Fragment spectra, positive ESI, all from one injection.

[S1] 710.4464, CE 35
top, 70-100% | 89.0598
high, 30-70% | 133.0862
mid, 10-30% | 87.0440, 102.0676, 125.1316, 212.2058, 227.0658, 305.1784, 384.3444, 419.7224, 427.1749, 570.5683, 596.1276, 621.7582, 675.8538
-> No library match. No formula scored well. Eluted at 437 s.

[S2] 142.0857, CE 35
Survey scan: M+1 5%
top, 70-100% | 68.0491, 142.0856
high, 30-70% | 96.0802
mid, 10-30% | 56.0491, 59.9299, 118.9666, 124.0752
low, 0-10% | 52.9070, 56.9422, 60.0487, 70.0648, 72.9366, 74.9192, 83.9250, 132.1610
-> Likely formula C7H11NO2 ([M+H]+, ion C7H12NO2+). Estimated probability 0.87. Eluted at 441 s.
Fragment ions: 56.0491: C3H6N+ (C4H6O2 lost); 68.0491: C4H6N+ (C3H6O2 lost); 70.0648: C4H8N+ (C3H4O2 lost); 96.0802: C6H10N+ (CH2O2 lost); 124.0752: C7H10NO+ (H2O lost); 142.0856: precursor

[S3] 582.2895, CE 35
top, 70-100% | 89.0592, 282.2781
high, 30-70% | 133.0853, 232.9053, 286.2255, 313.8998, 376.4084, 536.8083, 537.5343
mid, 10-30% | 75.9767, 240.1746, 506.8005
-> Ion formula C30H40N5O7+; adduct and structure open. A better scan would help confirm this. The spectrum may be mixed. Eluted at 455 s.

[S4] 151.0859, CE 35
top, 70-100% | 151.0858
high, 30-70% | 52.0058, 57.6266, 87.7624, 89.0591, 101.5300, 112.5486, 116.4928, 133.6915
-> Ion formula probably C8H11N2O+. A better scan would help confirm this. Much of the strong signal is not assigned to this ion. The spectrum may be mixed. Eluted at 419 s.

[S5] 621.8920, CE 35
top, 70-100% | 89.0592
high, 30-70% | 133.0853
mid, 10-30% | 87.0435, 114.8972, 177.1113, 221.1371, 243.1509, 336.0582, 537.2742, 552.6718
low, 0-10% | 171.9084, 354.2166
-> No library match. No formula scored well. The spectrum may be mixed. Eluted at 434 s.

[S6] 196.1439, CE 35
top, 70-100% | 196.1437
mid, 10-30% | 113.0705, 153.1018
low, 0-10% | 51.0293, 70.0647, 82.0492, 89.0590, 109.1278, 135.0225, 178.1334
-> Ion formula probably C10H18N3O+. Estimated probability 0.78. Eluted at 430 s.
Fragment ions: 70.0647: C4H8N+; 113.0705: C5H9N2O+ (C5H9N lost); 153.1018: C8H13N2O+ (C2H5N lost); 178.1334: C10H16N3+ (H2O lost); 196.1437: precursor

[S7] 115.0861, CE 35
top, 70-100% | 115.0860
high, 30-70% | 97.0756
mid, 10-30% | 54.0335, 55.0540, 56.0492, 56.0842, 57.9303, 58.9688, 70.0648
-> Likely formula C5H10N2O ([M+H]+, ion C5H11N2O+). Estimated probability 0.90. Eluted at 443 s.
Fragment ions: 54.0335: C3H4N+ (C2H7NO lost); 55.0540: C4H7+ (CH4N2O lost); 56.0492: C3H6N+ (C2H5NO lost); 70.0648: C4H8N+ (CH3NO lost); 97.0756: C5H9N2+ (H2O lost); 115.0860: precursor

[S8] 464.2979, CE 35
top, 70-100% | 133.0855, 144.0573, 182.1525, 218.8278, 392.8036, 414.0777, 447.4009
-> Ion formula probably C26H42NO6+. A better scan would help confirm this. Much of the strong signal is not assigned to this ion. The spectrum may be mixed. Eluted at 463 s.

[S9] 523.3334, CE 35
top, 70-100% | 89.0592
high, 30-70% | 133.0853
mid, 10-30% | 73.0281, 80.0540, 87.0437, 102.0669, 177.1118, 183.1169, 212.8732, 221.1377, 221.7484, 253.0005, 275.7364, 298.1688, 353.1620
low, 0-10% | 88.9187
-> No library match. No formula scored well. The spectrum may be mixed. Eluted at 421 s.

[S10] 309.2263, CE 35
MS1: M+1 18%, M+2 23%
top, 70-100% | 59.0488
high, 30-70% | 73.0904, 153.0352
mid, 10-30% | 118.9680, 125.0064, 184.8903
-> Ion formula probably C15H33O6+. A better scan would help confirm this. Much of the strong signal is not assigned to this ion. Eluted at 471 s.

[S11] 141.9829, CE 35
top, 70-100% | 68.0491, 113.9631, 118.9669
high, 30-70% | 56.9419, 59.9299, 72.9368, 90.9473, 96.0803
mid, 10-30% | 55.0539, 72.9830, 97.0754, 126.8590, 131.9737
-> Likely inorganic or metal-containing ion. A better scan would help confirm this. Estimated probability 0.78. The spectrum may be mixed. Eluted at 477 s.

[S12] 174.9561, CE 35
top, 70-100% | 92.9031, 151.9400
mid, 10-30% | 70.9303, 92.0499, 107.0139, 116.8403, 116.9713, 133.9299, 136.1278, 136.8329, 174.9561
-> Likely inorganic or metal-containing ion. Estimated probability 0.65. Eluted at 465 s.

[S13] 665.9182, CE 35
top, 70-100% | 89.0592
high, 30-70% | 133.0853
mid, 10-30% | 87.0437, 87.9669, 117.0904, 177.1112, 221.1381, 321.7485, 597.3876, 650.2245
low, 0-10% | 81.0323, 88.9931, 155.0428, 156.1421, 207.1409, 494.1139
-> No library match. No formula scored well. The spectrum may be mixed. Eluted at 421 s.

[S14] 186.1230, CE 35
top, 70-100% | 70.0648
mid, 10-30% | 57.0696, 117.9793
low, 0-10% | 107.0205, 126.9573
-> Likely formula C8H15N3O2 ([M+H]+, ion C8H16N3O2+). Estimated probability 0.83. Eluted at 494 s.
Fragment ions: 57.0696: C4H9+; 70.0648: C4H8N+

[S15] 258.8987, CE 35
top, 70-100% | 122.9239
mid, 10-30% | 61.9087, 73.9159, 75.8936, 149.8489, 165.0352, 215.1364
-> Likely inorganic or metal-containing ion. Estimated probability 0.65. Eluted at 488 s.

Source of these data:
Species: Homo sapiens
Instrument: Obitrap ID-X Tribrid
Material: tibial bone
Clinical group: deceased body donor
Decomposition stage: Skeletonised
Time: 219 days post-mortem
Method: HILIC, positive ESI, metabolomics
Data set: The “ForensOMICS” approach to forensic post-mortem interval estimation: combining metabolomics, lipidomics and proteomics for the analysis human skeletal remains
